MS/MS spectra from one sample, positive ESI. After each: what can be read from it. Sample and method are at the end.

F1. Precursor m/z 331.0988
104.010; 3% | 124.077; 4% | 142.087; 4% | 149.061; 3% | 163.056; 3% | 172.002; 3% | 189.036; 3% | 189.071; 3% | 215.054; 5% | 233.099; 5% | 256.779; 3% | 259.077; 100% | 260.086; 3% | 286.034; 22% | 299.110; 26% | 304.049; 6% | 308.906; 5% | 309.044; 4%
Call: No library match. Formula: undetermined. Retention 141 s.

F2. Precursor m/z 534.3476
80.005; 4% | 87.045; 7% (C4H7O2+) | 89.060; 100% (C4H9O2+) | 90.065; 5% | 103.076; 97% (C5H11O2+ from *CCOCCOC) | 128.120; 4% | 133.086; 67% | 144.130; 4% | 147.102; 41% (C7H15O3+ from *CCOCCOCCOC) | 173.082; 7% (C8H13O4+) | 173.192; 4% (C11H25O+) | 177.114; 18% (C8H17O4+) | 290.679; 5% | 353.915; 4% | 517.326; 8% (C23H49O12+)
Call: [M+NH4]+ of C23H48O12, probably COCCOCCOCCOCCOCCOCCOCCOCCOCCOCCOCCO. Likely class: Organooxygen compounds. Retention 194 s.
Structure candidates for C23H48O12 [M+NH4]+, most likely first: 0.76 COCCOCCOCCOCCOCCOCCOCCOCCOCCOCCOCCO; 0.24 something else

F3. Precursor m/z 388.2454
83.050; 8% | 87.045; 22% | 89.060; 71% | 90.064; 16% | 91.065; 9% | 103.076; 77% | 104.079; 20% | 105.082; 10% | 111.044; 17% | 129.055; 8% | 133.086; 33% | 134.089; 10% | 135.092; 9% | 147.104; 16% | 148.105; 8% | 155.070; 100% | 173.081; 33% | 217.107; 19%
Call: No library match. Formula: undetermined. By mass alone: 89.060 C4H9O2+, 87.045 C4H7O2+. Often a marker: 89.060 (polyethylene glycol unit); isomers are possible. Retention 227 s.

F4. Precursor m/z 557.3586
85.066; 4% (C5H9O+) | 87.045; 17% (C4H7O2+) | 87.092; 14% | 88.076; 13% | 89.060; 23% (C4H9O2+) | 89.071; 20% | 89.109; 5% | 90.055; 18% | 103.076; 100% (C5H11O2+) | 104.080; 6% | 117.093; 7% (C6H13O2+) | 129.093; 4% (C7H13O2+) | 131.108; 2% | 133.088; 14% | 147.102; 30% (C7H15O3+) | 155.071; 4% | 219.079; 2% | 491.281; 8%
Call: [M+H]+ of C26H52O12; best candidate, uncertain: C=CCOCCOCCOCCOCCOCCOCCOCCOCCOCCOCCOCCOC. Retention 230 s.
Structure candidates for C26H52O12 [M+H]+, most likely first: 0.57 C=CCOCCOCCOCCOCCOCCOCCOCCOCCOCCOCCOCCOC; 0.06 COCCOCCOCCOCCOCCOCCOCCOCCOCCOCCOC1CCCCO1; 0.03 C=COCCCOCCOCCOCCOCCOCCOCCOCCOCCOCCOCCOC; 0.34 something else

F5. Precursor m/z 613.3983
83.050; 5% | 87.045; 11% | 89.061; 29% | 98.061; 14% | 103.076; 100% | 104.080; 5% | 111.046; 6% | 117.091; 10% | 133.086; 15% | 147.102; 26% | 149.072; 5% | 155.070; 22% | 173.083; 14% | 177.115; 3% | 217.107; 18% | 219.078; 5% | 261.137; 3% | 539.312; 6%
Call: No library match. Formula: undetermined. By mass alone: 89.061 C4H9O2+, 87.045 C4H7O2+. Often a marker: 89.061 (polyethylene glycol unit); isomers are possible. Retention 238 s.

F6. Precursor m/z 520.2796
83.050; 4% (C5H7O+) | 87.056; 7% | 87.092; 67% | 88.076; 25% (C4H10NO+) | 88.095; 6% | 89.071; 100% | 89.108; 36% | 90.055; 32% (C3H8NO2+) | 111.044; 12% (C6H7O2+) | 155.070; 86% | 156.074; 7% | 173.081; 23% (C8H13O4+) | 217.107; 20% (C10H17O5+) | 261.133; 4% (C12H21O6+) | 389.180; 12% (C18H29O9+) | 433.206; 61% (C20H33O10+) | 434.210; 11% | 477.233; 12% (C22H37O11+)
Call: Ion formula probably C24H42NO11+. Another ion of the same compound would help confirm this. Retention 250 s.

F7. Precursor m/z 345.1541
83.050; 8% (C5H7O+) | 111.044; 12% (C6H7O2+) | 127.075; 5% (C7H11O2+) | 129.091; 8% (C7H13O2+) | 155.070; 100% | 156.074; 8% | 163.028; 5% | 173.081; 26% (C8H13O4+) | 183.078; 6% | 207.054; 6% | 217.107; 14% (C10H17O5+) | 233.069; 8% | 238.096; 8% | 251.080; 6% (C9H15O8+) | 277.096; 11% (C11H17O8+) | 321.122; 15% | 324.132; 7% | 345.153; 20% (precursor)
Call: Ion formula probably C16H25O8+. This scan alone may not settle the call. Retention 259 s.

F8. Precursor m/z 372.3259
83.087; 3% (C6H11+) | 111.044; 4% | 112.113; 1% | 123.082; 2% (C8H11O+) | 129.056; 2% | 133.066; 1% | 135.080; 23% (C9H11O+) | 136.085; 2% | 155.070; 9% | 173.081; 11% | 182.190; 5% (C12H24N+) | 191.143; 31% (C13H19O+) | 192.146; 6% | 193.099; 2% | 290.253; 7% | 291.257; 3% | 316.175; 1% | 372.326; 100% (precursor)
Call: Likely formula C25H41NO ([M+H]+, ion C25H42NO+). Retention 312 s.

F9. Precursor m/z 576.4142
87.045; 16% (C4H7O2+) | 89.060; 98% (C4H9O2+) | 95.016; 11% | 103.076; 100% (C5H11O2+) | 121.065; 17% (C8H9O+) | 133.086; 74% | 147.047; 11% | 147.081; 8% (C10H11O+) | 147.104; 20% (C7H15O3+) | 155.072; 27% | 165.091; 14% (C10H13O2+) | 173.083; 10% (C8H13O4+) | 177.112; 23% (C8H17O4+) | 217.107; 9% (C10H17O5+) | 233.190; 23% (C16H25O+) | 268.978; 9% | 277.216; 30% (C18H29O2+) | 559.384; 16% (C30H55O9+)
Call: Likely formula C30H54O9 ([M+NH4]+, ion C30H58NO9+). Likely class: Phenol ethers. Retention 382 s.
Structure candidates for C30H54O9 [M+NH4]+, most likely first: 0.38 CCCCCCCCc1ccc(OCCOCCOCCOCCOCCOCCOCCOCCO)cc1; 0.03 CCCCCCCCCCc1ccc(OC(O)COCCOCCOCCOCCOCCOCCO)cc1; 0.59 something else

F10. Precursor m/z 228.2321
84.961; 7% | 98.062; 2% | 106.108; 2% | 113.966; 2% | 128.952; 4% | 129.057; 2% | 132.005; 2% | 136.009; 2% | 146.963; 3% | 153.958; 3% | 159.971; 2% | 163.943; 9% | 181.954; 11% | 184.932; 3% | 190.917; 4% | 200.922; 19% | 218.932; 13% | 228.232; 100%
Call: Likely inorganic or metal-containing ion. Retention 720 s.

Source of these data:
Species: Homo sapiens
Instrument: Q Exactive
Preparation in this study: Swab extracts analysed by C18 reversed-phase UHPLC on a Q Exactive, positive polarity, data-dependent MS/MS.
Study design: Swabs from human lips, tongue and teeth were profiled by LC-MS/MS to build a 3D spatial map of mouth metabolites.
Method: C18 RP-UHPLC, Q Exactive, positive mode
Material: mouth swab
Study: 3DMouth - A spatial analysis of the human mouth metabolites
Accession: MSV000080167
